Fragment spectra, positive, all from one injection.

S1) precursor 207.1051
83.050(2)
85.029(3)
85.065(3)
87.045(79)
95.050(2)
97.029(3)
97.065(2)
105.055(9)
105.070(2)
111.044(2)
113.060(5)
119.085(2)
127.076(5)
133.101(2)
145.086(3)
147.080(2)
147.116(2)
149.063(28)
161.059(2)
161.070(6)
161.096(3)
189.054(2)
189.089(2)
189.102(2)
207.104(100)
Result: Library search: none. Formula candidates: C9H19O3S+ 0.89. If right, neutral C9H18O3S, [M+H]+. If C9H19O3S+: main product ions: 149.063 C6H13O2S+, 127.076 C7H11O2+, 113.060 C6H9O2+, 105.055 C4H9O3+, 87.045 C4H7O2+. Eluted at 0.9 min.

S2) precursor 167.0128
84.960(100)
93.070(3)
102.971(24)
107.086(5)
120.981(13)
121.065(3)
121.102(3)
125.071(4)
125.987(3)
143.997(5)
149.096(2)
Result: Reads as inorganic or metal-containing ion. (p = 0.80). Eluted at 0.6 min.

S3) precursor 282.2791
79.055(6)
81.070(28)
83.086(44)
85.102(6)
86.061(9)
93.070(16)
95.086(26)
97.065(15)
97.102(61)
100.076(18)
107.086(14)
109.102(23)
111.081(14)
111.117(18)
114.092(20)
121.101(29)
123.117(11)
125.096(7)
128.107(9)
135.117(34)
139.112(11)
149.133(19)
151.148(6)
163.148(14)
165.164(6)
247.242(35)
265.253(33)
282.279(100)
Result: A weak lead: FA 18:1 amide, C18H35NO, [M+H]+. (p = 0.52). Eluted at 0.4 min.
Assigned peaks: 282.279: precursor; 265.253: C18H33O+ (NH3 lost); 165.164: C12H21+ (C6H15NO lost); 151.148: C11H19+ (C7H17NO lost); 149.133: C11H17+ (C7H19NO lost); 139.112: C9H15O+ (C9H21N lost); 135.117: C10H15+ (C8H21NO lost); 128.107: C7H14NO+ (C11H22 lost); 125.096: C8H13O+ (C10H23N lost); 123.117: C9H15+ (C9H21NO lost); 121.101: C9H13+ (C9H23NO lost); 114.092: C6H12NO+ (C12H24 lost); 111.117: C8H15+ (C10H21NO lost); 111.081: C7H11O+ (C11H25N lost); 109.102: C8H13+ (C10H23NO lost); 107.086: C8H11+ (C10H25NO lost); 100.076: C5H10NO+ (C13H26 lost); 97.102: C7H13+ (C11H23NO lost); 97.065: C6H9O+ (C12H27N lost); 95.086: C7H11+ (C11H25NO lost); 93.070: C7H9+ (C11H27NO lost); 86.061: C4H8NO+ (C14H28 lost); 85.102: C6H13+ (C12H23NO lost); 83.086: C6H11+ (C12H25NO lost); 81.070: C6H9+; 79.055: C6H7+

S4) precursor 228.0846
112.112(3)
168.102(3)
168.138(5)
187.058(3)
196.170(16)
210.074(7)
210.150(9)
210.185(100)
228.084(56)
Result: Tentative composition C8H15NNaO5+. A better scan would help confirm this. Eluted at 0.8 min.

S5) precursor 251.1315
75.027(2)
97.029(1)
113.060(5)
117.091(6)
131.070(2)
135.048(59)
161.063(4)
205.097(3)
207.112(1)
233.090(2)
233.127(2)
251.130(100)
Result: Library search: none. Formula candidates: C11H23O4S+ 0.64. If right, neutral C11H22O4S, [M+H]+. If C11H23O4S+: assigned ions: 161.063 C7H13O2S+, 135.048 C5H11O2S+, 117.091 C6H13O2+, 113.060 C6H9O2+. Eluted at 0.9 min.

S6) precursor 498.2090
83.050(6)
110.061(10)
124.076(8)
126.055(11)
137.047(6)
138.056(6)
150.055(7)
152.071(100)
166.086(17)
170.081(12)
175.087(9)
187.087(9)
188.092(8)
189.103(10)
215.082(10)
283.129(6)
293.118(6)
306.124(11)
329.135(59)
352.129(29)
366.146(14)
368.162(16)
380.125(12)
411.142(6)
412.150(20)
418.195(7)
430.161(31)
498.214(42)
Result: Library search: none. Formula candidates: C22H32N3O10+ 0.09. Fragments with one fitting formula: 170.081 C8H12NO3+, 152.071 C8H10NO2+, 150.055 C8H8NO2+, 138.056 C7H8NO2+, 126.055 C6H8NO2+, 124.076 C7H10NO+, 110.061 C6H8NO+. Eluted at 0.9 min.

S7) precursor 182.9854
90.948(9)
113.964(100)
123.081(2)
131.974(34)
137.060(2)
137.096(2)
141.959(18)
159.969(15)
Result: Reads as inorganic or metal-containing ion. A better scan would help confirm this. (p = 0.78). Eluted at 0.7 min.

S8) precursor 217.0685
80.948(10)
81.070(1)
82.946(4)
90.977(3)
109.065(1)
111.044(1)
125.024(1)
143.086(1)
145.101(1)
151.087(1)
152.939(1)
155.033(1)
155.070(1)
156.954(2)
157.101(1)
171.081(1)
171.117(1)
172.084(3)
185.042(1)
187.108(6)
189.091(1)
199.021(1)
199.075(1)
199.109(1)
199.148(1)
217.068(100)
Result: Tentative composition C7H14NaO6+. A better scan would help confirm this. Eluted at 0.7 min.

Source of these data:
Source given for the study: environmental samples
Acquired on: Q Exactive
Preparation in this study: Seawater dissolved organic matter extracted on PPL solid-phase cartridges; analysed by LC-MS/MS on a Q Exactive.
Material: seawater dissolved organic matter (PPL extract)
Extract: PPL solid phase extraction
Setting: coastal survey (SMART)
Dataset: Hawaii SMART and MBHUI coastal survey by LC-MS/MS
Tags: DOM, Hawaii, Non-targeted LC-MS/MS
